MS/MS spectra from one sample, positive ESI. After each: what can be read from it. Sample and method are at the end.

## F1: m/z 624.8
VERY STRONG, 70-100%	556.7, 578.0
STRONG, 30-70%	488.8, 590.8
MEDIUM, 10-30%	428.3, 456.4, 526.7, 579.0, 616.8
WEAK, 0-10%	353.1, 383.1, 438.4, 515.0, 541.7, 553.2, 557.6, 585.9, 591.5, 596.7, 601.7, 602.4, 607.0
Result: Likely inorganic or metal-containing ion. (p = 0.65). RT 11.2 min. Collision energy 35.

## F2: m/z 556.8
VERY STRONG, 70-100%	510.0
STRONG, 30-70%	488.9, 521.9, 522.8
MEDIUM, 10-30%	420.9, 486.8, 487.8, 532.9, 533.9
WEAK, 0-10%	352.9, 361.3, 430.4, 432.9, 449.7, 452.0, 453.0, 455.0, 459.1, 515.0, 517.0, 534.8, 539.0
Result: Likely inorganic or metal-containing ion. (p = 0.65). RT 11.2 min. Collision energy 35.

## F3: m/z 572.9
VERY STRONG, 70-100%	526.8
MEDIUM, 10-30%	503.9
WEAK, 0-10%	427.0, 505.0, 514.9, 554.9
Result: Likely inorganic or metal-containing ion. (p = 0.65). RT 11.2 min. Collision energy 35.

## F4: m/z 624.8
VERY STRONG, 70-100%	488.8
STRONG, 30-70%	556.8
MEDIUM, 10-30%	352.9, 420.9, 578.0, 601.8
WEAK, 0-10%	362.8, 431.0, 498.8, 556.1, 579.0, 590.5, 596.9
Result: Likely inorganic or metal-containing ion. (p = 0.65). RT 11.2 min. Collision energy 35.

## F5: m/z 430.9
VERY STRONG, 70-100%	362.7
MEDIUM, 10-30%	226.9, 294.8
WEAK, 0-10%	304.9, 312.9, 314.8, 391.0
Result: Likely inorganic or metal-containing ion. (p = 0.65). RT 11.3 min. Collision energy 35.

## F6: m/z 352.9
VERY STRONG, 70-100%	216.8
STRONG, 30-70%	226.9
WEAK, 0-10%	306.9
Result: Likely inorganic or metal-containing ion. (p = 0.65). RT 11.3 min. Collision energy 35.

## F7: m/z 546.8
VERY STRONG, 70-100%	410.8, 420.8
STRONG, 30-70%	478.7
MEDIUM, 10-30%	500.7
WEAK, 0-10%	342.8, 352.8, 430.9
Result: Likely inorganic or metal-containing ion. (p = 0.65). RT 11.3 min. Collision energy 35.

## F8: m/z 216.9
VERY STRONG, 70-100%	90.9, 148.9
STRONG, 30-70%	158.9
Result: Likely inorganic or metal-containing ion. (p = 0.65). RT 11.3 min. Collision energy 35.

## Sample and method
Listed for the study as a whole: food metagenome, blank sample
MS platform: LTQ-FT (Thermo Fisher Scientific)
Run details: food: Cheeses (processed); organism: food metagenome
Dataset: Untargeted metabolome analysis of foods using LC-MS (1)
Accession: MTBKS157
